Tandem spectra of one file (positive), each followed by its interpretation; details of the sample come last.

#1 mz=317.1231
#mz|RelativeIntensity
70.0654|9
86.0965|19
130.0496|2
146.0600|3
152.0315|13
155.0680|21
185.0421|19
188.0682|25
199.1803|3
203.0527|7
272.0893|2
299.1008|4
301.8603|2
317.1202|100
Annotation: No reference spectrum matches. No confident formula. By mass alone: 130.0496 C5H8NO3+, 86.0965 C5H12N+, 70.0654 C4H8N+. Possible markers: 86.0965 (leucine or isoleucine immonium), 70.0654 (proline immonium). Retention 1.6 min.

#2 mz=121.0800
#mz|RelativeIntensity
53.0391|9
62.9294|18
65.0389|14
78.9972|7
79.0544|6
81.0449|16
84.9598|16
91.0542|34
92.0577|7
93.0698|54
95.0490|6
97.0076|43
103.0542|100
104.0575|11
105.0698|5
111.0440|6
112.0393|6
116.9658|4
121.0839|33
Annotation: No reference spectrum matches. No confident formula. Retention 1.6 min.

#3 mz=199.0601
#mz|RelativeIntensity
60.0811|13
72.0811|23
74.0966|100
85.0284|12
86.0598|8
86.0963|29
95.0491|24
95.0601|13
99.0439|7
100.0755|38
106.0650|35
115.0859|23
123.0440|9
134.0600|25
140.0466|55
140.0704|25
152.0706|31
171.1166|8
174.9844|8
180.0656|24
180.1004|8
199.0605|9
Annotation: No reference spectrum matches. No confident formula. By mass alone: 123.0440 C7H7O2+, 106.0650 C7H8N+, 99.0439 C5H7O2+, 95.0601 C5H7N2+, 95.0491 C6H7O+, 85.0284 C4H5O2+. Retention 1.7 min.

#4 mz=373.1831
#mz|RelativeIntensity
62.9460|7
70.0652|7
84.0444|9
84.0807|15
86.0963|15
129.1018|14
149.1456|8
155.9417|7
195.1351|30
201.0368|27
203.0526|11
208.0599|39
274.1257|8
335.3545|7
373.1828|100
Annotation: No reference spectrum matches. No confident formula. By mass alone: 86.0963 C5H12N+, 84.0807 C5H10N+, 84.0444 C4H6NO+, 70.0652 C4H8N+. Possible markers: 86.0963 (leucine or isoleucine immonium), 84.0807 (lysine or pipecolate immonium), 84.0444 (glutamate or glutamine fragment). Retention 1.7 min.

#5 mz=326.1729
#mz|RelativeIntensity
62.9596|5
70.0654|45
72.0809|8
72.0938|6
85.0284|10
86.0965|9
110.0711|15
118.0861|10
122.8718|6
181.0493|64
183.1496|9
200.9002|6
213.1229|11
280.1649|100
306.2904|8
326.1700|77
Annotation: Ion formula probably C15H24N3O5+. Estimated probability 0.73. Retention 1.8 min.
Peak assignments: 70.0654 = C4H8N+ | 72.0809 = C4H10N+ | 85.0284 = C4H5O2+ | 86.0965 = C5H12N+ | 110.0711 = C5H8N3+ | 118.0861 = C5H12NO2+ | 181.0493 = C9H9O4+ (loss of C6H15N3O) | 183.1496 = C10H19N2O+ (loss of C5H5NO4) | 213.1229 = C10H17N2O3+ (loss of C5H7NO2) | 280.1649 = C14H22N3O3+ (loss of CH2O2) | 326.1700 = precursor

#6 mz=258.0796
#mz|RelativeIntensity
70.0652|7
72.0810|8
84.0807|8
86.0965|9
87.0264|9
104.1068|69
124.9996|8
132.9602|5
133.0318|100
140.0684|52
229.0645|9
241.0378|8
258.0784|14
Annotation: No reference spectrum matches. No confident formula. By mass alone: 104.1068 C5H14NO+, 86.0965 C5H12N+, 84.0807 C5H10N+, 72.0810 C4H10N+, 70.0652 C4H8N+. Possible markers: 104.1068 (choline). Retention 1.8 min.

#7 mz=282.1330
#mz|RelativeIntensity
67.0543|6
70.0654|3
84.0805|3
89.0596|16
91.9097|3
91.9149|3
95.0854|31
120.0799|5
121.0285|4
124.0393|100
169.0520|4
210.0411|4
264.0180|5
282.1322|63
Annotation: Likely formula C14H19NO5 ([M+H]+, ion C14H20NO5+). Estimated probability 0.83. Retention 1.8 min.
Peak assignments: 67.0543 = C5H7+ | 89.0596 = C4H9O2+ (loss of C10H11NO3) | 95.0854 = C7H11+ (loss of C7H9NO5) | 120.0799 = C8H10N+ (loss of C6H10O5) | 124.0393 = C6H6NO2+ (loss of C8H14O3) | 282.1322 = precursor

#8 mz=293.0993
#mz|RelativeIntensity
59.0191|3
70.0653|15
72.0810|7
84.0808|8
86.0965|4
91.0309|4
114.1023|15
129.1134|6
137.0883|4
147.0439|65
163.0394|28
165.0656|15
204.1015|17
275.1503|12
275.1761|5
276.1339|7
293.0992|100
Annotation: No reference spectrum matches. Tentative formulas, best first: C11H13N6O4+ (66% of fragment height). By mass alone: 129.1134 C5H13N4+, 114.1023 C5H12N3+, 86.0965 C5H12N+, 84.0808 C5H10N+, 72.0810 C4H10N+, 70.0653 C4H8N+. Possible markers: 70.0653 (proline immonium). Retention 1.9 min.

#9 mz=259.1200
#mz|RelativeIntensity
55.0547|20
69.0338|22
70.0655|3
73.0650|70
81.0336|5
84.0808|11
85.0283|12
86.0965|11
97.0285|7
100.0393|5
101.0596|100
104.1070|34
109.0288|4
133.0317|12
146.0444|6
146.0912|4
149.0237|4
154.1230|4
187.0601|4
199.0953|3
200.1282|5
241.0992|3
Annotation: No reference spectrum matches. No confident formula. By mass alone: 104.1070 C5H14NO+, 101.0596 C5H9O2+, 97.0285 C5H5O2+, 86.0965 C5H12N+, 85.0283 C4H5O2+, 84.0808 C5H10N+, 81.0336 C5H5O+, 73.0650 C4H9O+, 69.0338 C4H5O+, 55.0547 C4H7+. Possible markers: 104.1070 (choline). Retention 1.9 min.

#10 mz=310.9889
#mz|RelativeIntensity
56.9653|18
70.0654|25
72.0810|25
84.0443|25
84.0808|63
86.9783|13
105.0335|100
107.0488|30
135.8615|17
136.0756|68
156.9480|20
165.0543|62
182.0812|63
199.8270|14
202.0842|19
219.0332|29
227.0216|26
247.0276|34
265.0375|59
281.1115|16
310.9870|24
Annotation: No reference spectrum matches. No confident formula. By mass alone: 84.0808 C5H10N+, 84.0443 C4H6NO+, 72.0810 C4H10N+, 70.0654 C4H8N+. Possible markers: 84.0808 (lysine or pipecolate immonium), 84.0443 (glutamate or glutamine fragment), 70.0654 (proline immonium). Retention 1.9 min.

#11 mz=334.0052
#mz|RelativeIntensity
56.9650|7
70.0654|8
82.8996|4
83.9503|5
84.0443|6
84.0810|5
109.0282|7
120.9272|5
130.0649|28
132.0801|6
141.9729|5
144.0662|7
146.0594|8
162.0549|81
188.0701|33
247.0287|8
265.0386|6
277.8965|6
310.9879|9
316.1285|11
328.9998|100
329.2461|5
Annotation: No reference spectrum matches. No confident formula. By mass alone: 132.0801 C9H10N+, 130.0649 C9H8N+, 109.0282 C6H5O2+, 84.0443 C4H6NO+, 70.0654 C4H8N+. Possible markers: 130.0649 (indole methylene). Retention 2.0 min.

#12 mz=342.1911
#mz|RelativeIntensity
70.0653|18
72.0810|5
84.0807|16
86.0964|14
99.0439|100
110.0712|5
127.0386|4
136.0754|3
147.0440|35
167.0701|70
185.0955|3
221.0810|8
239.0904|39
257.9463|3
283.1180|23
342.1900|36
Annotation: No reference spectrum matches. Tentative formulas, best first: C17H28NO6+ (87% of fragment height). Assuming C17H28NO6+: assigned ions: 283.1180 C14H19O6+, 239.0904 C12H15O5+, 167.0701 C9H11O3+, 147.0440 C9H7O2+, 99.0439 C5H7O2+. Neutral losses: C3H9N to 283.1180. Retention 2.0 min.

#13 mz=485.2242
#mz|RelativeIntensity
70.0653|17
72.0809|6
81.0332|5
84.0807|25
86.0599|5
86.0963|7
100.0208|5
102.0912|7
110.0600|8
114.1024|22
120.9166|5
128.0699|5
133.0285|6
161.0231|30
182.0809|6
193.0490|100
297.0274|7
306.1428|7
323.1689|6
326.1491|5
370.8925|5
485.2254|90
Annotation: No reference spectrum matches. Tentative formulas, best first: C21H33N4O9+ (86% of fragment height). By mass alone: 114.1024 C5H12N3+, 110.0600 C6H8NO+, 102.0912 C5H12NO+, 86.0963 C5H12N+, 84.0807 C5H10N+, 72.0809 C4H10N+, 70.0653 C4H8N+. Possible markers: 84.0807 (lysine or pipecolate immonium), 70.0653 (proline immonium). Retention 2.0 min.

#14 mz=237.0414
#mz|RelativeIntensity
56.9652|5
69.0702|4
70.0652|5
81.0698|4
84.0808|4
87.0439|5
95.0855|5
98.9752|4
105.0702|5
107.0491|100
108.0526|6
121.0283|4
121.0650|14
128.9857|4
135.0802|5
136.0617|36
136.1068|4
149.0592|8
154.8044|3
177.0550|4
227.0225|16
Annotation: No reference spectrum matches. No confident formula. By mass alone: 121.0650 C8H9O+, 107.0491 C7H7O+, 95.0855 C7H11+. Retention 2.0 min.

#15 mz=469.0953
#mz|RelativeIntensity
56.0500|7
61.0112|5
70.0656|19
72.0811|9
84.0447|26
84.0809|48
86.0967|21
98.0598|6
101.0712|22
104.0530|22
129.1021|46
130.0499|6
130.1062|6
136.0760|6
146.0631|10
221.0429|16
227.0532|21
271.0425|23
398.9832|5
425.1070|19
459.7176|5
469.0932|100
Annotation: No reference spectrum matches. No confident formula. Neutral losses: CO2 to 425.1070. By mass alone: 136.0760 C8H10NO+, 130.0499 C5H8NO3+, 129.1021 C6H13N2O+, 101.0712 C4H9N2O+, 98.0598 C5H8NO+, 86.0967 C5H12N+, 84.0809 C5H10N+, 84.0447 C4H6NO+, 72.0811 C4H10N+, 70.0656 C4H8N+, 56.0500 C3H6N+. Possible markers: 86.0967 (leucine or isoleucine immonium), 84.0809 (lysine or pipecolate immonium), 84.0447 (glutamate or glutamine fragment). Retention 2.1 min.

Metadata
Source given for the study: C57BL/6N
Acquired on: Q Exactive
Sample metadata: extract: methanol-water (1:1); material: control food; time: post stress; method: C18 reverse phase, positive mode, Q Exactive; latitude and longitude as deposited: 42.06 N, 87.67 W
Project: ONR Primary - Stool
